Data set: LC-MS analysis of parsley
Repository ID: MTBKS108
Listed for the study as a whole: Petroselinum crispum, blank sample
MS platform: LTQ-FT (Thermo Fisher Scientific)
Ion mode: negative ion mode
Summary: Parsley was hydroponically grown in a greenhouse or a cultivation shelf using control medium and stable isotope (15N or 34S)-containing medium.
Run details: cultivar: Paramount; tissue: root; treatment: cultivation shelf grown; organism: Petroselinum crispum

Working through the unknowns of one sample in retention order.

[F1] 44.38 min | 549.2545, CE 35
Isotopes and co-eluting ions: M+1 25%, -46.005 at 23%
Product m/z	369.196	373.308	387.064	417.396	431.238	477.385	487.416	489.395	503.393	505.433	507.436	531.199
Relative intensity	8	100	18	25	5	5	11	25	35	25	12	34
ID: Best ion formula, uncertain: C25H41O13-. Much of the strong signal is not assigned to this ion.

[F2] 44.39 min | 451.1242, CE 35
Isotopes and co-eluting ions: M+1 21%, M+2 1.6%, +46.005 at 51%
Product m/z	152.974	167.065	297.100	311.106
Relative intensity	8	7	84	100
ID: Best ion formula, uncertain: C21H23O11-. This scan alone may not settle the call. Much of the strong signal is not assigned to this ion.

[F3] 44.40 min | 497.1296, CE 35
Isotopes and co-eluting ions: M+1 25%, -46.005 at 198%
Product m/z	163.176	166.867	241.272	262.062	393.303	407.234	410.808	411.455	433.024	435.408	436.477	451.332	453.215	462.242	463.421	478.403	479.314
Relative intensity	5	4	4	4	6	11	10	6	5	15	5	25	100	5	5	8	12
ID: Best ion formula, uncertain: C22H25O13-. Another ion of the same compound would help confirm this. Much of the strong signal is not assigned to this ion.

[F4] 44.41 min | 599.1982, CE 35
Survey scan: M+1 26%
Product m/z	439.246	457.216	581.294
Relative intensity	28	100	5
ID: Best ion formula, uncertain: C27H35O15-. This scan alone may not settle the call. Much of the strong signal is not assigned to this ion.

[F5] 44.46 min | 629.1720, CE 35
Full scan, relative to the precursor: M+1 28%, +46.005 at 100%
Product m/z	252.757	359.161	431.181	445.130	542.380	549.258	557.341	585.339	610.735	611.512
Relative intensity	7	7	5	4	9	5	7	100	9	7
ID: Best ion formula, uncertain: C27H33O17-. Much of the strong signal is not assigned to this ion.

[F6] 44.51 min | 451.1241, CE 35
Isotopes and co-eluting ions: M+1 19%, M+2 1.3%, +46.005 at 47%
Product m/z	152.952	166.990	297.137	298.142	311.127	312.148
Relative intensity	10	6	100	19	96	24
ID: Best ion formula, uncertain: C21H23O11-. This scan alone may not settle the call.

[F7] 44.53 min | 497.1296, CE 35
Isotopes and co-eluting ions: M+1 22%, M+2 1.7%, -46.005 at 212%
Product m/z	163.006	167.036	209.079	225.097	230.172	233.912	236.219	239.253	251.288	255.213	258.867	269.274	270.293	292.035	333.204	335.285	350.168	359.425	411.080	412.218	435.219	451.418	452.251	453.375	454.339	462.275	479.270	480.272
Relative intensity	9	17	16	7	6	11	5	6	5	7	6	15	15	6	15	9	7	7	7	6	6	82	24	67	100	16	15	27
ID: Best ion formula, uncertain: C22H25O13-. Much of the strong signal is not assigned to this ion.

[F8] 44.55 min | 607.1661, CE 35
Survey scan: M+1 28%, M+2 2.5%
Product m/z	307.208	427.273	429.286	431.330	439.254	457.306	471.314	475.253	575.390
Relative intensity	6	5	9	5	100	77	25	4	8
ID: Best ion formula, uncertain: C28H31O15-. Much of the strong signal is not assigned to this ion.

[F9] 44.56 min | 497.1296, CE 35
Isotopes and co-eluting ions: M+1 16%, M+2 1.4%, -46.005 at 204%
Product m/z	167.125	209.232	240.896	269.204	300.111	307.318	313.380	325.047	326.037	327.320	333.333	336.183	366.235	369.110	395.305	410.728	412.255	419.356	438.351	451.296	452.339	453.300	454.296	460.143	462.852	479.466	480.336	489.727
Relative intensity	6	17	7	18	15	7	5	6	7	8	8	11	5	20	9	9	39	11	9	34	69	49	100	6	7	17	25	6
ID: Best ion formula, uncertain: C22H25O13-. Another ion of the same compound would help confirm this. Much of the strong signal is not assigned to this ion.

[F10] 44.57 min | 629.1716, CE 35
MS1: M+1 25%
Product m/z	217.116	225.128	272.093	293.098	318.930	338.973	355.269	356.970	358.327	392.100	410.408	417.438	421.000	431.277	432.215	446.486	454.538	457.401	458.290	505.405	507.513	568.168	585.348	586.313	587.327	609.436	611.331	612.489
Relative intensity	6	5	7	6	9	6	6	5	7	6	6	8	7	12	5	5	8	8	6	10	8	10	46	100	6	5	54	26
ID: Best ion formula, uncertain: C27H33O17-. This scan alone may not settle the call. Much of the strong signal is not assigned to this ion.

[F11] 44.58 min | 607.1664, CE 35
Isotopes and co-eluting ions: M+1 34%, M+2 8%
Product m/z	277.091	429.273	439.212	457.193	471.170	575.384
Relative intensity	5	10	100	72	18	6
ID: Best ion formula, uncertain: C28H31O15-. This scan alone may not settle the call. Confidence 0.70.

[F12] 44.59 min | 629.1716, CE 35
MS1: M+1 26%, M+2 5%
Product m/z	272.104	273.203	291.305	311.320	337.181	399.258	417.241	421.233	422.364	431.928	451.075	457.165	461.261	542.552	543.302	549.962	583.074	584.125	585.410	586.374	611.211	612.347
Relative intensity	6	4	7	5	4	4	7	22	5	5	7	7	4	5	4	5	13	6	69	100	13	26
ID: Best ion formula, uncertain: C27H33O17-. This scan alone may not settle the call. Much of the strong signal is not assigned to this ion.

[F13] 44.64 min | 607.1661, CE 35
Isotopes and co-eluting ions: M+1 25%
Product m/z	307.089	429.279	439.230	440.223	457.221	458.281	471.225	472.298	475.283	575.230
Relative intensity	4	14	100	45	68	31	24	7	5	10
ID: Best ion formula, uncertain: C28H31O15-. This scan alone may not settle the call. Much of the strong signal is not assigned to this ion.

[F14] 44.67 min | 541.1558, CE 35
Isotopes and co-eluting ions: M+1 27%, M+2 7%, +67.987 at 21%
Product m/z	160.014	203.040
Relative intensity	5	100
label	-	C4H11O9-
ID: Best ion formula, uncertain: C24H29O14-. Confidence 0.65.

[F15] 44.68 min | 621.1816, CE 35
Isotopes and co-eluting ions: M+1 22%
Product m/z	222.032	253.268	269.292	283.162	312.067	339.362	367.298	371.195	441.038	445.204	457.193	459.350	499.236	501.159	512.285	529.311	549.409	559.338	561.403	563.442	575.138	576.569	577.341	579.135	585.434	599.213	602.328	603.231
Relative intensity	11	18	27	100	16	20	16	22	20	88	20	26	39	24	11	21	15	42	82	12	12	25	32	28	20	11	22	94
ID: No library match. Formula: undetermined. Mass differences fit C3H6 to 579.135, C2H6O to 575.138.
